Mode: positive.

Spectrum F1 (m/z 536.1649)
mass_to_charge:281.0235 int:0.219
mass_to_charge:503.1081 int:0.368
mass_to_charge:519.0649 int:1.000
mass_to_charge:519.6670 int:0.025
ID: Likely siloxane background ion. This scan alone may not settle the call. (p = 0.93). tR 0.1 min.

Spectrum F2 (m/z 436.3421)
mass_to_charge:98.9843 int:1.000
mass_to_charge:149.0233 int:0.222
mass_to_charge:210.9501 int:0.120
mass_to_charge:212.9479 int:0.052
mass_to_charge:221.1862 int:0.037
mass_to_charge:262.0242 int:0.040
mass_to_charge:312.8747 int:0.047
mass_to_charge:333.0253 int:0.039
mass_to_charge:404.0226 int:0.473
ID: Best ion formula, uncertain: C26H46NO4+. Some main peaks are unassigned, so the spectrum may be mixed. tR 0.1 min.

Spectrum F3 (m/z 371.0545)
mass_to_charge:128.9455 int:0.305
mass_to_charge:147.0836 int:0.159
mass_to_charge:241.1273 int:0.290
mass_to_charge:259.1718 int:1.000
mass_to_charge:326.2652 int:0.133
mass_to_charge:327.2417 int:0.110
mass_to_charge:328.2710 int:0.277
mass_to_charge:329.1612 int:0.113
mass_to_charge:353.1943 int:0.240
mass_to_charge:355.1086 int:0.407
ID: Likely metal adduct ion. This scan alone may not settle the call. (p = 0.74). tR 0.2 min.

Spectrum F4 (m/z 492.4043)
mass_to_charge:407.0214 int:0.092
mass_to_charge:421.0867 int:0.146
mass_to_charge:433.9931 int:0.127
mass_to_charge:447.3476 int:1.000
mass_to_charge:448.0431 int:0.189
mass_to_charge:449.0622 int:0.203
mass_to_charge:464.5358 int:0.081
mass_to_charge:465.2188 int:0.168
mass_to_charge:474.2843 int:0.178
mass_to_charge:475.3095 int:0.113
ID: Best ion formula, uncertain: C30H54NO4+. tR 0.3 min.

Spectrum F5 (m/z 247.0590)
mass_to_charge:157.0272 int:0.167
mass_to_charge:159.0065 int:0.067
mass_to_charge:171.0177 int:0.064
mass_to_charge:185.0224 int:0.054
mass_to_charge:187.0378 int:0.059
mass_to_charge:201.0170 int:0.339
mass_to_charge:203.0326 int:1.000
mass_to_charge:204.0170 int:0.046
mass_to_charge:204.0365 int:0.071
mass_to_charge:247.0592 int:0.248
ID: Mass differences fit C2H6O to 201.0170. Formula candidates: C7H12N4O4P+ (88% of fragment height). tR 0.5 min.

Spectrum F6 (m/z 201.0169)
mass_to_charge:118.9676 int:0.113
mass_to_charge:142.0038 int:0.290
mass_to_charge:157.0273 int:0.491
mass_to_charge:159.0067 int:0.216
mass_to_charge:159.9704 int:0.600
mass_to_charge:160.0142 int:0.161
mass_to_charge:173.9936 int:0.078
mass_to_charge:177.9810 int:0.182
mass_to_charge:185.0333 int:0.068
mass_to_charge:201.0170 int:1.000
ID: Mass differences fit C2H2O to 159.0067, CO2 to 157.0273. tR 0.5 min.

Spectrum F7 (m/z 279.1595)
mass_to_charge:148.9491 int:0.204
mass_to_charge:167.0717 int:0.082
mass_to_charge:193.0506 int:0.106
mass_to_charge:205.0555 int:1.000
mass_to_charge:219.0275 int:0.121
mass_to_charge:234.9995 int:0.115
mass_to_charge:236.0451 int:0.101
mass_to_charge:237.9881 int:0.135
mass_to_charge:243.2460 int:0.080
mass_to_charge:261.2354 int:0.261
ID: Best ion formula, uncertain: C16H23O4+. This scan alone may not settle the call. Some main peaks are unassigned, so the spectrum may be mixed. tR 0.6 min.

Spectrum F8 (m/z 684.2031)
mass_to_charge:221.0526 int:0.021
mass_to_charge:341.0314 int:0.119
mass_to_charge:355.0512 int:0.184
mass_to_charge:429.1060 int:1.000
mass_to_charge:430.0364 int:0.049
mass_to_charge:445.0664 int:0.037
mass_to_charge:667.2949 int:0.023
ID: Likely siloxane background ion. This scan alone may not settle the call. (p = 0.93). tR 0.7 min.

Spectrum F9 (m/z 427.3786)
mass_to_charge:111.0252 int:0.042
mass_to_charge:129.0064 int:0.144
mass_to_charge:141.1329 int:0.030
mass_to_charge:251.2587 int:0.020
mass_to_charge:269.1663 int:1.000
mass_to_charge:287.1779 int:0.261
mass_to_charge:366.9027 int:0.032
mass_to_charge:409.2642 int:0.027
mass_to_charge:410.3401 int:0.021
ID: Best ion formula, uncertain: C26H51O4+. This scan alone may not settle the call. Some main peaks are unassigned, so the spectrum may be mixed. tR 0.7 min.

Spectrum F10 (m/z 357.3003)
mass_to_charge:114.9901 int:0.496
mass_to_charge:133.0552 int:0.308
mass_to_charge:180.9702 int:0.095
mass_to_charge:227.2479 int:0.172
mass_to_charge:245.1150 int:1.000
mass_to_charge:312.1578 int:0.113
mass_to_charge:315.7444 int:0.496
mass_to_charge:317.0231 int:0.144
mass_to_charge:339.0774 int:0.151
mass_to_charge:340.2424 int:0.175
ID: Best ion formula, uncertain: C21H41O4+. This scan alone may not settle the call. Some main peaks are unassigned, so the spectrum may be mixed. tR 0.8 min.

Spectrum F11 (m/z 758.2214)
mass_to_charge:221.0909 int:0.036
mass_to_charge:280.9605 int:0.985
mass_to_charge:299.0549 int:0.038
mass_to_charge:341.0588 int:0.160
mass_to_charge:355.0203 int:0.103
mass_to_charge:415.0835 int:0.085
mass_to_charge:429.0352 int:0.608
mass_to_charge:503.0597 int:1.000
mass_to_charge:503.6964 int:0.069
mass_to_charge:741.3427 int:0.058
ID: Likely siloxane background ion. This scan alone may not settle the call. (p = 0.93). tR 0.8 min.

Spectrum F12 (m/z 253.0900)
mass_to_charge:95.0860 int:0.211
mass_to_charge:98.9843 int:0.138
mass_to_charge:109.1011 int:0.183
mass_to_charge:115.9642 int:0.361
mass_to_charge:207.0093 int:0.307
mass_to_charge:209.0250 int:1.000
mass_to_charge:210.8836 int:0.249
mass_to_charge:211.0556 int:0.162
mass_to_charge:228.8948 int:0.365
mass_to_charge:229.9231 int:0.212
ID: Fragments with one fitting formula: 109.1011 C8H13+, 95.0860 C7H11+. tR 0.8 min.

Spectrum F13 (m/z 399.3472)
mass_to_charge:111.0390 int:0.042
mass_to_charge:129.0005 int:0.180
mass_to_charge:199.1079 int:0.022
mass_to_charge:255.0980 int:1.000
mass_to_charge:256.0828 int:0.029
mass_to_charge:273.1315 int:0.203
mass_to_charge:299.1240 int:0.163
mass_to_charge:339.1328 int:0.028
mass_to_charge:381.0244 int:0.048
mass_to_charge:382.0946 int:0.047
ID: Ion formula C24H47O4+; adduct and structure open. This scan alone may not settle the call. Some main peaks are unassigned, so the spectrum may be mixed. tR 0.9 min.

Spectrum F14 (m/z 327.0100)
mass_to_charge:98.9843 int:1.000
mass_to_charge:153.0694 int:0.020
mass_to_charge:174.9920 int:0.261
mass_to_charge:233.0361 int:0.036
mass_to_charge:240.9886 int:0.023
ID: Best ion formula, uncertain: C9H19Cl3O4P+. (p = 0.80). tR 1.0 min.
Chance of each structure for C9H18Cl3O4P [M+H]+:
Tris(2-chloropropyl) phosphate, CC(Cl)COP(=O)(OCC(C)Cl)OCC(C)Cl (0.38)
Tris(1-chloro-2-propyl)phosphate, CC(CCl)OP(=O)(OC(C)CCl)OC(C)CCl (0.17)
bis(1-chloropropan-2-yl) 2-chloropropyl phosphate, CC(Cl)COP(=O)(OC(C)CCl)OC(C)CCl (0.06)
1-chloropropan-2-yl bis(2-chloropropyl) phosphate, CC(Cl)COP(=O)(OCC(C)Cl)OC(C)CCl (0.04)
Tris(3-chloropropyl) phosphate, O=P(OCCCCl)(OCCCCl)OCCCCl (0.04)
not listed (0.31)

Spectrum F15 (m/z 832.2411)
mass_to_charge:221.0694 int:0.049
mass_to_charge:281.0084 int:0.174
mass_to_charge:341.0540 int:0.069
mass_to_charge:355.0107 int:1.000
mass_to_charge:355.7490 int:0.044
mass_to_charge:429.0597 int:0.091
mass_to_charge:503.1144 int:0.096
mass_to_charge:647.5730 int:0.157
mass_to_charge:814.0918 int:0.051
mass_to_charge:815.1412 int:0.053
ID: Likely siloxane background ion. This scan alone may not settle the call. (p = 0.93). tR 1.0 min.

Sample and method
Organism: Mus musculus
Mass spectrometer: LTQ Orbitrap Velos
Preparation in this study: MPLEx chloroform/methanol extraction of homogenized lung; lipid (organic) phase analyzed by LC-MS/MS on LTQ Orbitrap Velos, positive mode.
This injection: material: lung; time: 7 days; method: lipidomics LC-MS/MS positive mode, LTQ Orbitrap Velos
Project: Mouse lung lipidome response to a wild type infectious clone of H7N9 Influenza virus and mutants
